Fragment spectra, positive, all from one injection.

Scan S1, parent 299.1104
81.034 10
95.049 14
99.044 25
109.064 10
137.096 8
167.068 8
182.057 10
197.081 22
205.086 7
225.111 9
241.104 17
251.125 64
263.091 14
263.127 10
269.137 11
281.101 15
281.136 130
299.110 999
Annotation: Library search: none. No confident formula. Losses from the precursor: H2O to 281.101. Small ions: 137.096 C9H13O+, 109.064 C7H9O+, 99.044 C5H7O2+, 95.049 C6H7O+, 81.034 C5H5O+. It comes off at 1.9 min.

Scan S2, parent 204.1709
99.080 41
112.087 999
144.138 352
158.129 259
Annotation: Best ion formula, uncertain: C9H22N3O2+. Confidence 0.83. It comes off at 1.9 min.
Peaks:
  m/z 99.080 C6H11O+
  m/z 112.087 C5H10N3+ (loss of C4H12O2)
  m/z 144.138 C8H18NO+ (loss of CH4N2O)
  m/z 158.129 C7H16N3O+ (loss of C2H6O)
Candidates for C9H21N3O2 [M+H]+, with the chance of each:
  2-(4,4-diethoxybutyl)guanidine, CCOC(CCCN=C(N)N)OCC, p=0.42
  something else, p=0.58

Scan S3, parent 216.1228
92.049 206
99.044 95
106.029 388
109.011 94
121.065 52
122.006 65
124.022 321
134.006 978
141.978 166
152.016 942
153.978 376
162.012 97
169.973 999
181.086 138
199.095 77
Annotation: Best ion formula, uncertain: C10H18NO4+. It comes off at 1.9 min.

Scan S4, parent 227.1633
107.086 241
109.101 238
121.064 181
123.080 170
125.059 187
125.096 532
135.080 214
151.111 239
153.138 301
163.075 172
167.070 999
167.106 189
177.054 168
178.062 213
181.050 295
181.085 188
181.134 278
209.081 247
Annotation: Composition C13H23O3+; not identified further. This scan alone may not settle the call. It comes off at 1.9 min.

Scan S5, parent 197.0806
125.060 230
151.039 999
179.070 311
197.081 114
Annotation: Tentatively beta-Hydroxypropiovanillone, COc1cc(C(=O)CCO)ccc1O (C10H12O4, [M+H]+). Class: Organooxygen compounds. Confidence 0.59. It comes off at 2.0 min.
Peaks:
  m/z 125.060 C7H9O2+ (loss of C3H4O2)
  m/z 151.039 C8H7O3+ (loss of C2H6O)
  m/z 179.070 C10H11O3+ (loss of H2O)
  m/z 197.081 C10H13O4+ precursor
Candidates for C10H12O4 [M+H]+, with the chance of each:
  beta-Hydroxypropiovanillone, COc1cc(C(=O)CCO)ccc1O, p=0.59
  3-hydroxy-1-(3-hydroxy-4-methoxyphenyl)propan-1-one, COc1ccc(C(=O)CCO)cc1O, p=0.03
  something else, p=0.38

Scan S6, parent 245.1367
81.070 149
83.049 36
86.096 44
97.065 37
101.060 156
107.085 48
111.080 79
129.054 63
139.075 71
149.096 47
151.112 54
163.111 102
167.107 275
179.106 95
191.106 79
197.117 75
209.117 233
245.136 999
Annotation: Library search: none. No confident formula. Losses from the precursor: 3 H2O to 191.106. Small ions: 151.112 C10H15O+, 129.054 C6H9O3+, 111.080 C7H11O+, 107.085 C8H11+, 101.060 C5H9O2+, 97.065 C6H9O+, 86.096 C5H12N+, 83.049 C5H7O+, 81.070 C6H9+. Possible markers: 86.096 (leucine or isoleucine immonium). It comes off at 2.0 min.

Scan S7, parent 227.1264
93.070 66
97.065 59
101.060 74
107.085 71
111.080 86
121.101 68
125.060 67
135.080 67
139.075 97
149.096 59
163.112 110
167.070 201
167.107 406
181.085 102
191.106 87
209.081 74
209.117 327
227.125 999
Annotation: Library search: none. No confident formula. Losses from the precursor: H2O to 209.117, 2 H2O to 191.106, C2H6O to 181.085, C2H4O2 to 167.107. Small ions: 163.112 C11H15O+, 149.096 C10H13O+, 125.060 C7H9O2+, 121.101 C9H13+, 111.080 C7H11O+, 107.085 C8H11+, 101.060 C5H9O2+, 97.065 C6H9O+, 93.070 C7H9+. It comes off at 2.1 min.

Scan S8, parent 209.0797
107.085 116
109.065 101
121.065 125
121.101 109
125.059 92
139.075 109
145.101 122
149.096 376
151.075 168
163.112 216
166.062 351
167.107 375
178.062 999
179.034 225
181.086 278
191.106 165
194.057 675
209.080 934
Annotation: Best ion formula, uncertain: C11H13O4+. This scan alone may not settle the call. Confidence 0.79. It comes off at 2.1 min.
Peaks:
  m/z 107.085 C8H11+
  m/z 109.065 C7H9O+
  m/z 121.065 C8H9O+ (loss of C3H4O3)
  m/z 121.101 C9H13+ (loss of C2O4)
  m/z 125.059 C7H9O2+ (loss of C4H4O2)
  m/z 139.075 C8H11O2+ (loss of C3H2O2)
  m/z 151.075 C9H11O2+ (loss of C2H2O2)
  m/z 166.062 C9H10O3+•
  m/z 178.062 C10H10O3+•
  m/z 179.034 C9H7O4+ (loss of C2H6)
  m/z 181.086 C10H13O3+ (loss of CO)
  m/z 194.057 C10H10O4+•
  m/z 209.080 C11H13O4+ precursor

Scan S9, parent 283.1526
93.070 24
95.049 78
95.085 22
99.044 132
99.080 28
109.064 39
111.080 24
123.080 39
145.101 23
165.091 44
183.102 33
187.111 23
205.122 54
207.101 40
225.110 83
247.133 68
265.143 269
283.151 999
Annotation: Best ion formula, uncertain: C13H24NaO5+. This scan alone may not settle the call. Confidence 0.57. It comes off at 2.3 min.
Peaks:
  m/z 93.070 C7H9+
  m/z 95.049 C6H7O+
  m/z 95.085 C7H11+
  m/z 99.044 C5H7O2+
  m/z 99.080 C6H11O+
  m/z 109.064 C7H9O+
  m/z 111.080 C7H11O+
  m/z 123.080 C8H11O+
  m/z 145.101 C11H13+
  m/z 165.091 C10H13O2+
  m/z 183.102 C10H15O3+
  m/z 187.111 C13H15O+ (loss of H9NaO4)
  m/z 205.122 C13H17O2+ (loss of H7NaO3)
  m/z 225.110 C10H18NaO4+ (loss of C3H6O)
  m/z 283.151 C13H24NaO5+ precursor

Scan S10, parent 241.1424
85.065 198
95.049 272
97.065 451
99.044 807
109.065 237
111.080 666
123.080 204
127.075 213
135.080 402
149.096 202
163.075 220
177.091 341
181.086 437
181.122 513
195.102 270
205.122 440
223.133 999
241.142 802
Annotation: Composition C13H21O4+; not identified further. This scan alone may not settle the call. Confidence 0.91. It comes off at 2.4 min.
Peaks:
  m/z 85.065 C5H9O+
  m/z 95.049 C6H7O+
  m/z 97.065 C6H9O+
  m/z 99.044 C5H7O2+
  m/z 109.065 C7H9O+
  m/z 111.080 C7H11O+
  m/z 123.080 C8H11O+
  m/z 127.075 C7H11O2+
  m/z 149.096 C10H13O+ (loss of C3H8O3)
  m/z 163.075 C10H11O2+ (loss of C3H10O2)
  m/z 177.091 C11H13O2+ (loss of C2H8O2)
  m/z 181.086 C10H13O3+ (loss of C3H8O)
  m/z 181.122 C11H17O2+ (loss of C2H4O2)
  m/z 195.102 C11H15O3+ (loss of C2H6O)
  m/z 205.122 C13H17O2+ (loss of 2 H2O)
  m/z 223.133 C13H19O3+ (loss of H2O)
  m/z 241.142 C13H21O4+ precursor

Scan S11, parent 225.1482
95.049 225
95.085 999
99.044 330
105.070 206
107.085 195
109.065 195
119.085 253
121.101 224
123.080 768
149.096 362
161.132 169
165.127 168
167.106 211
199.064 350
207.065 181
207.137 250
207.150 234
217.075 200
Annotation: Ion C13H21O3+, likely [M+H]+ of C13H20O3; structure open. Confidence 0.86. It comes off at 2.4 min.
Peaks:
  m/z 95.049 C6H7O+
  m/z 95.085 C7H11+
  m/z 99.044 C5H7O2+
  m/z 105.070 C8H9+
  m/z 107.085 C8H11+
  m/z 109.065 C7H9O+
  m/z 119.085 C9H11+
  m/z 121.101 C9H13+
  m/z 123.080 C8H11O+
  m/z 149.096 C10H13O+ (loss of C3H8O2)
  m/z 161.132 C12H17+ (loss of CH2O2 + H2O)
  m/z 165.127 C11H17O+ (loss of C2H4O2)
  m/z 167.106 C10H15O2+ (loss of C3H6O)

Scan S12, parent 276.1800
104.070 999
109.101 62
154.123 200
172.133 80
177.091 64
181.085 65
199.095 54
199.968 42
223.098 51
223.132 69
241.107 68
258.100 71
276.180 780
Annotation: Best ion formula, uncertain: C13H26NO5+. Confidence 0.80. It comes off at 2.4 min.
Peaks:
  m/z 104.070 C4H10NO2+
  m/z 109.101 C8H13+
  m/z 154.123 C9H16NO+
  m/z 172.133 C9H18NO2+
  m/z 177.091 C11H13O2+ (loss of C2H13NO3)
  m/z 181.085 C10H13O3+ (loss of C3H13NO2)
  m/z 199.095 C10H15O4+ (loss of C3H11NO)
  m/z 223.132 C13H19O3+ (loss of 2 H2O + NH3)
  m/z 276.180 C13H26NO5+ precursor

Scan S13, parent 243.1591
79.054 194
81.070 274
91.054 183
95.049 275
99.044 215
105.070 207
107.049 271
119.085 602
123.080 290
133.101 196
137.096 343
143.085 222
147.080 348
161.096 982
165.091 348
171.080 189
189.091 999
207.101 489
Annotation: Ion C13H23O4+, likely [M+H]+ of C13H22O4; structure open. Confidence 0.80. It comes off at 2.6 min.
Peaks:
  m/z 79.054 C6H7+
  m/z 81.070 C6H9+
  m/z 91.054 C7H7+
  m/z 95.049 C6H7O+
  m/z 99.044 C5H7O2+
  m/z 105.070 C8H9+
  m/z 107.049 C7H7O+
  m/z 119.085 C9H11+
  m/z 123.080 C8H11O+
  m/z 133.101 C10H13+
  m/z 137.096 C9H13O+
  m/z 143.085 C11H11+
  m/z 147.080 C10H11O+ (loss of C3H12O3)
  m/z 161.096 C11H13O+ (loss of C2H10O3)
  m/z 165.091 C10H13O2+ (loss of C3H10O2)

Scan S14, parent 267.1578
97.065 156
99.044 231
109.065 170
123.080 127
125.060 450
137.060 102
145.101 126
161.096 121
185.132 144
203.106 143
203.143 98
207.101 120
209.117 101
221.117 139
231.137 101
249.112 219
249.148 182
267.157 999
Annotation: Composition C13H24NaO4+; not identified further. This scan alone may not settle the call. Confidence 0.91. It comes off at 2.6 min.
Peaks:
  m/z 97.065 C6H9O+
  m/z 99.044 C5H7O2+
  m/z 109.065 C7H9O+
  m/z 123.080 C8H11O+
  m/z 125.060 C7H9O2+
  m/z 137.060 C8H9O2+
  m/z 145.101 C11H13+
  m/z 161.096 C11H13O+
  m/z 267.157 C13H24NaO4+ precursor
Candidates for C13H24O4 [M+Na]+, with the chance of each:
  6-(1-hydroxybutyl)-2,2,6-trimethyloxane-3-carboxylic acid, CCCC(O)C1(C)CCC(C(=O)O)C(C)(C)O1, p=0.23
  CC(C)C(O)C1(C)CCC(C(=O)O)C(C)(C)O1, p=0.08
  COC(=O)C1CCC(C)(C(C)(C)O)OC1(C)C, p=0.03
  something else, p=0.66

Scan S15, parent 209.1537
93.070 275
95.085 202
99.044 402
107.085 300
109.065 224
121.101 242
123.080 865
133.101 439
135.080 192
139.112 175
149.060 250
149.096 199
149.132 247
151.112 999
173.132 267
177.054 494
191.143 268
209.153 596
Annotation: Ion C13H21O2+, likely [M+H]+ of C13H20O2; structure open. Confidence 0.77. It comes off at 2.6 min.
Peaks:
  m/z 93.070 C7H9+
  m/z 95.085 C7H11+
  m/z 99.044 C5H7O2+
  m/z 107.085 C8H11+
  m/z 109.065 C7H9O+
  m/z 121.101 C9H13+ (loss of C4H8O2)
  m/z 123.080 C8H11O+ (loss of C5H10O)
  m/z 133.101 C10H13+ (loss of C3H8O2)
  m/z 139.112 C9H15O+ (loss of C4H6O)
  m/z 149.096 C10H13O+ (loss of C3H8O)
  m/z 149.132 C11H17+ (loss of C2H4O2)
  m/z 151.112 C10H15O+ (loss of C3H6O)
  m/z 173.132 C13H17+ (loss of 2 H2O)
  m/z 191.143 C13H19O+ (loss of H2O)
  m/z 209.153 C13H21O2+ precursor

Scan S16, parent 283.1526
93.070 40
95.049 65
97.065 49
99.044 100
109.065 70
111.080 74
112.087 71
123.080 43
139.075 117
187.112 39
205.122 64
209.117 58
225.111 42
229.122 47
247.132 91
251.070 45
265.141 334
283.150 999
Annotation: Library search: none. No confident formula. Losses from the precursor: 2 H2O to 247.132, 3 H2O to 229.122. Small ions: 123.080 C8H11O+, 112.087 C5H10N3+, 111.080 C7H11O+, 109.065 C7H9O+, 99.044 C5H7O2+, 97.065 C6H9O+, 95.049 C6H7O+, 93.070 C7H9+. It comes off at 2.6 min.

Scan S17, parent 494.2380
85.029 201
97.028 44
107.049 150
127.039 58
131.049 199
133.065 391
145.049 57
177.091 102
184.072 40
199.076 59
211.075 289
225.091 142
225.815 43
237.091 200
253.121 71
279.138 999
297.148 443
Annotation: Ion C25H36NO9+, likely [M+NH4]+ of C25H32O9; structure open. Class: Lignan glycosides. Confidence 0.99. It comes off at 2.7 min.
Peaks:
  m/z 85.029 C4H5O2+
  m/z 97.028 C5H5O2+
  m/z 107.049 C7H7O+
  m/z 127.039 C6H7O3+
  m/z 131.049 C9H7O+
  m/z 133.065 C9H9O+
  m/z 145.049 C6H9O4+
  m/z 177.091 C11H13O2+
  m/z 199.076 C13H11O2+
  m/z 211.075 C14H11O2+
  m/z 225.091 C15H13O2+
  m/z 237.091 C16H13O2+
  m/z 253.121 C17H17O2+
  m/z 297.148 C19H21O3+
Candidates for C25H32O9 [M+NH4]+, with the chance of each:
  OCC1OC(Oc2ccc3cc2Oc2ccc(cc2)CCC(O)CC(O)CC3)C(O)C(O)C1O (in silico), p=0.10
  something else, p=0.90

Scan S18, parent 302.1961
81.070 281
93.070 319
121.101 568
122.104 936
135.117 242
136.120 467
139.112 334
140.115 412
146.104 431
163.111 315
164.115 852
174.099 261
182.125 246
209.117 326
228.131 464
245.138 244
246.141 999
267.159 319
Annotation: Best ion formula, uncertain: C15H28NO5+. Much of the strong signal is not assigned to this ion. It comes off at 3.1 min.

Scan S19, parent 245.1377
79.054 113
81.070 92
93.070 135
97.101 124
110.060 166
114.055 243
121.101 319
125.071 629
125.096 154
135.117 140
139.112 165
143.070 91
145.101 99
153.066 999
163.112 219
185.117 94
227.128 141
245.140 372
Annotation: Best ion formula, uncertain: C12H21O5+. It comes off at 3.2 min.

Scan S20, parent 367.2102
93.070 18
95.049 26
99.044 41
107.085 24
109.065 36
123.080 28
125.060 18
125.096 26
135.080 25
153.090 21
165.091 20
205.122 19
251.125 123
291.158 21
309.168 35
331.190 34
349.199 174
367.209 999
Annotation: Likely magnesium adduct ion: MgC16H36O5Cl+. Confidence 0.67. It comes off at 3.3 min.

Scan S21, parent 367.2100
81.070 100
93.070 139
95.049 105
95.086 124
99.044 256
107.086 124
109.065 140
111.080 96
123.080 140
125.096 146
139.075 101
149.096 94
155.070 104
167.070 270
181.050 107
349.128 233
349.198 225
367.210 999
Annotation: Best ion formula, uncertain: C20H31O6+. This scan alone may not settle the call. Confidence 0.89. It comes off at 3.6 min.
Peaks:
  m/z 81.070 C6H9+
  m/z 93.070 C7H9+
  m/z 95.049 C6H7O+
  m/z 95.086 C7H11+
  m/z 99.044 C5H7O2+
  m/z 107.086 C8H11+
  m/z 109.065 C7H9O+
  m/z 111.080 C7H11O+
  m/z 123.080 C8H11O+
  m/z 139.075 C8H11O2+
  m/z 149.096 C10H13O+
  m/z 155.070 C8H11O3+
  m/z 167.070 C9H11O3+
  m/z 181.050 C9H9O4+
  m/z 367.210 C20H31O6+ precursor

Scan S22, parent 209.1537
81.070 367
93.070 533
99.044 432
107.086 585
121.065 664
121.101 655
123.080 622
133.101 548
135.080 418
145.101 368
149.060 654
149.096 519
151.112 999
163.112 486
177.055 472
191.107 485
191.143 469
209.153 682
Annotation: Ion C13H21O2+, likely [M+H]+ of C13H20O2; structure open. Confidence 0.85. It comes off at 3.6 min.
Peaks:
  m/z 81.070 C6H9+
  m/z 93.070 C7H9+
  m/z 99.044 C5H7O2+
  m/z 107.086 C8H11+
  m/z 121.065 C8H9O+ (loss of C5H12O)
  m/z 121.101 C9H13+ (loss of C4H8O2)
  m/z 123.080 C8H11O+ (loss of C5H10O)
  m/z 133.101 C10H13+ (loss of C3H8O2)
  m/z 145.101 C11H13+ (loss of C2H8O2)
  m/z 149.096 C10H13O+ (loss of C3H8O)
  m/z 151.112 C10H15O+ (loss of C3H6O)
  m/z 163.112 C11H15O+ (loss of C2H6O)
  m/z 191.143 C13H19O+ (loss of H2O)
  m/z 209.153 C13H21O2+ precursor
Candidates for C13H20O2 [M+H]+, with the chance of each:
  CC(=O)C=CC12OC1(C)CCCC2(C)C, p=0.16
  CC1=C(C=CC(C)O)C(C)(C)CC(=O)C1, p=0.10
  CC1CC=C2C(C)(C)CC(=O)CC2(C)O1, p=0.03
  something else, p=0.71

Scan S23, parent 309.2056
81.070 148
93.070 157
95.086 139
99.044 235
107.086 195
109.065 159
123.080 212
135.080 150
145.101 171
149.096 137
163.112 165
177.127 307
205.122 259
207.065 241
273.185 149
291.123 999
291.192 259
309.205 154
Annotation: Best ion formula, uncertain: C18H29O4+. Confidence 0.79. It comes off at 3.6 min.
Peaks:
  m/z 81.070 C6H9+
  m/z 93.070 C7H9+
  m/z 95.086 C7H11+
  m/z 99.044 C5H7O2+
  m/z 107.086 C8H11+
  m/z 109.065 C7H9O+
  m/z 123.080 C8H11O+
  m/z 145.101 C11H13+
  m/z 149.096 C10H13O+
  m/z 163.112 C11H15O+
  m/z 177.127 C12H17O+
  m/z 205.122 C13H17O2+
  m/z 273.185 C18H25O2+ (loss of 2 H2O)
  m/z 309.205 C18H29O4+ precursor

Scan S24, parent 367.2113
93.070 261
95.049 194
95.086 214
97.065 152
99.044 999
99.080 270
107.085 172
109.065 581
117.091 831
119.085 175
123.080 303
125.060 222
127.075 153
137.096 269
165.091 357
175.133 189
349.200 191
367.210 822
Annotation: Composition C20H31O6+; not identified further. This scan alone may not settle the call. Confidence 0.91. It comes off at 3.7 min.
Peaks:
  m/z 93.070 C7H9+
  m/z 95.049 C6H7O+
  m/z 95.086 C7H11+
  m/z 97.065 C6H9O+
  m/z 99.044 C5H7O2+
  m/z 99.080 C6H11O+
  m/z 107.085 C8H11+
  m/z 109.065 C7H9O+
  m/z 117.091 C6H13O2+
  m/z 119.085 C9H11+
  m/z 123.080 C8H11O+
  m/z 125.060 C7H9O2+
  m/z 127.075 C7H11O2+
  m/z 137.096 C9H13O+
  m/z 165.091 C10H13O2+
  m/z 175.133 C9H19O3+
  m/z 349.200 C20H29O5+ (loss of H2O)
  m/z 367.210 C20H31O6+ precursor

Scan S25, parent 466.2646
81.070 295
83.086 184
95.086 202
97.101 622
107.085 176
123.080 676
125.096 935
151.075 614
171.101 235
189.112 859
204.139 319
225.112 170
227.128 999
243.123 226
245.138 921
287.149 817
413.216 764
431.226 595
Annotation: Best ion formula, uncertain: C21H40NO10+. It comes off at 3.8 min.
Peaks:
  m/z 81.070 C6H9+
  m/z 83.086 C6H11+
  m/z 95.086 C7H11+
  m/z 97.101 C7H13+
  m/z 107.085 C8H11+
  m/z 123.080 C8H11O+
  m/z 151.075 C9H11O2+
  m/z 171.101 C9H15O3+
  m/z 189.112 C9H17O4+
  m/z 225.112 C12H17O4+
  m/z 227.128 C12H19O4+
  m/z 243.123 C12H19O5+
  m/z 245.138 C12H21O5+
  m/z 287.149 C14H23O6+
  m/z 413.216 C21H33O8+ (loss of 2 H2O + NH3)
  m/z 431.226 C21H35O9+ (loss of H2O + NH3)

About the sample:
Study organism: Homo sapiens
Mass spectrometer: Q Exactive
This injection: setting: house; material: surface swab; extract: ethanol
Dataset: Homechem LCMS data
Tags: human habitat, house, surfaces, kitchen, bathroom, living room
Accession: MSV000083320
